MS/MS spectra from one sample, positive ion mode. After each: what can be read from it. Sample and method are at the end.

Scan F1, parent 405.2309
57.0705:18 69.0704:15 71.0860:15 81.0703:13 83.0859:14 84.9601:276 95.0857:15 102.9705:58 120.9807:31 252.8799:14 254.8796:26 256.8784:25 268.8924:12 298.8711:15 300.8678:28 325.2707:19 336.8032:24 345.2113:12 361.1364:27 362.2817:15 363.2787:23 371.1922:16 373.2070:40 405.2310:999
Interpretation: Losses from the precursor: CH4O to 373.2070. By mass alone: 95.0857 C7H11+, 71.0860 C5H11+, 69.0704 C5H9+, 57.0705 C4H9+. Elutes at 39.8 min.

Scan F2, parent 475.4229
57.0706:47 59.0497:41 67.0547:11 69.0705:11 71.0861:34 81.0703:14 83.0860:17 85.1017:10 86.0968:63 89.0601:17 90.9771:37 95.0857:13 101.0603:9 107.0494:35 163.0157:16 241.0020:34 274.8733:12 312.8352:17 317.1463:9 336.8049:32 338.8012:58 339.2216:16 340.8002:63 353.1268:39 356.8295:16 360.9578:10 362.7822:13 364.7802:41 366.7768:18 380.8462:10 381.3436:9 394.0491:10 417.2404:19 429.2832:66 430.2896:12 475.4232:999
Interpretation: Ion formula probably C28H56N2NaO2+. Another ion of the same compound would help confirm this. Elutes at 39.8 min.

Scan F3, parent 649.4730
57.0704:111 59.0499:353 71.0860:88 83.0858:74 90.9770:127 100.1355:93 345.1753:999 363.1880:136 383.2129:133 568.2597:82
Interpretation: By mass alone: 83.0858 C6H11+, 71.0860 C5H11+, 57.0704 C4H9+. Elutes at 39.4 min.

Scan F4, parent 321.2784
57.0706:200[C4H9+] 67.0549:616[C5H7+] 69.0705:305[C5H9+] 71.0861:155[C5H11+] 81.0704:999[C6H9+] 83.0861:318[C6H11+] 85.0653:173[C5H9O+] 93.0703:346[C7H9+] 95.0859:965[C7H11+] 97.1015:269[C7H13+] 107.0859:405[C8H11+] 109.1014:675[C8H13+] 119.0857:149[C9H11+] 121.1013:731[C9H13+] 123.1170:256[C9H15+] 131.0854:274[C10H11+] 133.1012:188[C10H13+] 135.0806:199[C9H11O+] 135.1167:565[C10H15+] 137.1326:127[C10H17+] 145.1011:306[C11H13+] 149.0960:500[C10H13O+] 149.1321:244[C11H17+] 159.1167:259[C12H15+] 163.1118:410[C11H15O+] 173.1323:243[C13H17+] 177.1274:232[C12H17O+] 205.1946:223 247.2420:492[C18H31+ (loss of C3H6O2)] 261.2569:126 262.8733:124 271.2418:744[C20H31+ (loss of CH6O2)] 289.2524:720 292.8375:610 306.8625:129 321.2780:272[precursor]
Interpretation: Likely formula C21H36O2 ([M+H]+, ion C21H37O2+). Class: Fatty Acyls. (p = 0.76). Elutes at 39.8 min.

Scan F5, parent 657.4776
57.0342:135[C3H5O+] 59.0499:999[C3H7O+] 89.0603:70[C4H9O2+] 90.9768:138 101.0603:215[C5H9O2+] 115.0756:45[C6H11O2+] 117.0914:214[C6H13O2+] 237.0793:41 262.2529:75 268.2642:87 514.4969:187 532.5057:47
Interpretation: Likely PPG (11), CC(O)COC(C)COC(C)COC(C)COC(C)COC(C)COC(C)COC(C)COC(C)COC(C)COC(C)CO (C33H68O12, [M+H]+). Class: Organooxygen compounds. (p = 0.86). Elutes at 41.4 min.
Candidates for C33H68O12 [M+H]+, with the chance of each: PPG (11), CC(O)COC(C)COC(C)COC(C)COC(C)COC(C)COC(C)COC(C)COC(C)COC(C)COC(C)CO, p=0.86; something else, p=0.14

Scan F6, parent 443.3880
59.0499:179[C3H7O+] 90.9771:76 117.0911:45[C6H13O2+] 189.1640:60[C14H21+] 235.1691:999[C15H23O2+] 236.1724:73 443.3887:164[precursor]
Interpretation: Ion formula probably C30H51O2+. (p = 0.63). Elutes at 39.1 min.

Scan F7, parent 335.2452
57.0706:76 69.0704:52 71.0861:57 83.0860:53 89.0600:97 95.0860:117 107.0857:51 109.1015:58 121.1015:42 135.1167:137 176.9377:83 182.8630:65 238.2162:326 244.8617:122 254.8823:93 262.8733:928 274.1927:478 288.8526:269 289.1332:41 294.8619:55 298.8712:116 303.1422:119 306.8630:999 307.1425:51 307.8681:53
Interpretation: By mass alone: 135.1167 C10H15+, 109.1015 C8H13+, 107.0857 C8H11+, 95.0860 C7H11+, 89.0600 C4H9O2+, 83.0860 C6H11+, 71.0861 C5H11+, 69.0704 C5H9+. Elutes at 41.5 min.

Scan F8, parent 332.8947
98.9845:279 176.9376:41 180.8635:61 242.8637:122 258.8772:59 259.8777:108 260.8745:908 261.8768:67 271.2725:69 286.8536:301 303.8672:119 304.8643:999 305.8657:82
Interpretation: Likely inorganic or metal-containing ion. (p = 0.80). Elutes at 40.5 min.

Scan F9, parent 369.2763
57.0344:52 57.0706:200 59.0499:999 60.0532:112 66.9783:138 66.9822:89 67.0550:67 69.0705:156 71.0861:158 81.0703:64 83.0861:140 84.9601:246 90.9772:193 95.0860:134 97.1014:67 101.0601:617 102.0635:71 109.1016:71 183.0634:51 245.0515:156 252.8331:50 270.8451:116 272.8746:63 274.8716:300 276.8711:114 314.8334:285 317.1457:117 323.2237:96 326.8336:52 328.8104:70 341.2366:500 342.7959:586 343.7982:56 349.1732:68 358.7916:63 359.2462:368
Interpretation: By mass alone: 109.1016 C8H13+, 101.0601 C5H9O2+, 97.1014 C7H13+, 95.0860 C7H11+, 83.0861 C6H11+, 81.0703 C6H9+, 71.0861 C5H11+, 69.0705 C5H9+. Elutes at 41.4 min.

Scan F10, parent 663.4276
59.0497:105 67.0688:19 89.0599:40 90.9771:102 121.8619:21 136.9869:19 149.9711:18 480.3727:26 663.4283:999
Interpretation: By mass alone: 89.0599 C4H9O2+, 59.0497 C3H7O+. Commonly read as 89.0599 (polyethylene glycol unit), though other structures fit. Elutes at 41.4 min.

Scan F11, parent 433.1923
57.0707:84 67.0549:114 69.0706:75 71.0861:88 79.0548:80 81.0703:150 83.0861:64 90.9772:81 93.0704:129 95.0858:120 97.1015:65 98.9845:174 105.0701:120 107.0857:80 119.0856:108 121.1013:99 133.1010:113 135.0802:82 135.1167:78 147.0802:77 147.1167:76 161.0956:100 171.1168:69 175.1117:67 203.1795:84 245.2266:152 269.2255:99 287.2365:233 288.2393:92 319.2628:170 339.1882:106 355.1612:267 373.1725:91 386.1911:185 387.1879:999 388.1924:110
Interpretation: Losses from the precursor: CH2O2 to 387.1879. By mass alone: 171.1168 C13H15+, 135.1167 C10H15+, 121.1013 C9H13+, 119.0856 C9H11+, 107.0857 C8H11+, 105.0701 C8H9+, 97.1015 C7H13+, 95.0858 C7H11+, 93.0704 C7H9+, 83.0861 C6H11+, 81.0703 C6H9+, 79.0548 C6H7+, 71.0861 C5H11+, 69.0706 C5H9+, 67.0549 C5H7+. Elutes at 39.8 min.

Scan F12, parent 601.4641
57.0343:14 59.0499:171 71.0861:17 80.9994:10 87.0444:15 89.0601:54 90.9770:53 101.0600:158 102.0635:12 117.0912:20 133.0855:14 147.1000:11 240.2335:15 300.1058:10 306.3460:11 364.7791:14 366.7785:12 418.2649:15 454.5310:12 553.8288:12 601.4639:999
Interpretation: By mass alone: 117.0912 C6H13O2+, 101.0600 C5H9O2+, 89.0601 C4H9O2+, 87.0444 C4H7O2+, 71.0861 C5H11+. Commonly read as 89.0601 (polyethylene glycol unit), though other structures fit. Elutes at 41.7 min.

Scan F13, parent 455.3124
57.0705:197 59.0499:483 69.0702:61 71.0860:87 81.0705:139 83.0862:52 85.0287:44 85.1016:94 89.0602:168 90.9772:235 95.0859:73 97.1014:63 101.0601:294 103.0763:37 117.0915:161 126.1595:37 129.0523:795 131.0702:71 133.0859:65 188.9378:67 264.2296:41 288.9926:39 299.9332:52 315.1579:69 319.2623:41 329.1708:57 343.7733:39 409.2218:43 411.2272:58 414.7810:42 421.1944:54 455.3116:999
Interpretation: Candidate ion formulas, none certain: C27H44NaO4+ 0.09. By mass alone: 133.0859 C6H13O3+, 131.0702 C6H11O3+, 117.0915 C6H13O2+, 101.0601 C5H9O2+, 97.1014 C7H13+, 95.0859 C7H11+, 89.0602 C4H9O2+, 85.1016 C6H13+, 85.0287 C4H5O2+, 83.0862 C6H11+, 81.0705 C6H9+, 71.0860 C5H11+, 69.0702 C5H9+, 59.0499 C3H7O+, 57.0705 C4H9+. Commonly read as 89.0602 (polyethylene glycol unit), though other structures fit. Elutes at 42.0 min.

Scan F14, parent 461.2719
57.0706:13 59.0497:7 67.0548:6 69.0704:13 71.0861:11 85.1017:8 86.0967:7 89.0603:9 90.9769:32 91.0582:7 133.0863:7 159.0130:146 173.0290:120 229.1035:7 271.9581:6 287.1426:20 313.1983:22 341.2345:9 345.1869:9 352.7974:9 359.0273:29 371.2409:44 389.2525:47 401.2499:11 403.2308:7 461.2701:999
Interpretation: By mass alone: 89.0603 C4H9O2+, 85.1017 C6H13+, 71.0861 C5H11+, 69.0704 C5H9+. Elutes at 39.8 min.

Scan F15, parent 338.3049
55.0549:180[C4H7+] 57.0706:652[C4H9+] 67.0549:503[C5H7+] 69.0705:704[C5H9+] 71.0861:485[C5H11+] 81.0704:877[C6H9+] 83.0860:898[C6H11+] 85.0654:165[C5H9O+] 85.1015:273[C6H13+] 93.0704:276[C7H9+] 95.0860:960[C7H11+] 97.0652:191[C6H9O+] 97.1016:999[C7H13+] 100.0761:281[C5H10NO+] 107.0859:339[C8H11+] 109.1014:607[C8H13+] 111.0805:235[C7H11O+] 111.1171:515[C8H15+] 114.0915:329[C6H12NO+] 121.1014:648[C9H13+] 123.1169:290[C9H15+] 125.0963:169[C8H13O+] 125.1326:162[C9H17+] 128.1071:269[C7H14NO+] 131.0856:126[C10H11+] 135.1168:725[C10H15+] 139.1116:178[C9H15O+] 145.1012:156[C11H13+] 149.0963:141[C10H13O+] 149.1325:443[C11H17+] 163.1481:246[C12H19+] 205.1953:138[C15H25+] 247.2422:170[C18H31+ (loss of C3H9NO2)] 271.2423:141[C20H31+ (loss of CH9NO2)] 303.3041:378 321.3150:354
Interpretation: Likely formula C21H39NO2 ([M+H]+, ion C21H40NO2+). (p = 0.75). Elutes at 39.8 min.

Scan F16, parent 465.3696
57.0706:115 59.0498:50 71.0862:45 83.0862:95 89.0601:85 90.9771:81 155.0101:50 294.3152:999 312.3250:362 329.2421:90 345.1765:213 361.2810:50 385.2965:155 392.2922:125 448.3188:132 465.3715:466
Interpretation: By mass alone: 89.0601 C4H9O2+, 83.0862 C6H11+, 59.0498 C3H7O+, 57.0706 C4H9+. Elutes at 39.1 min.

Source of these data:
Organism: Bathymodiolus gladius
Instrument: Q Exactive
Preparation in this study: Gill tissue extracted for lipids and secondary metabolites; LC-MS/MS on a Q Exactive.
Sample: material: gill tissue
Project: Bathymodiolus comp
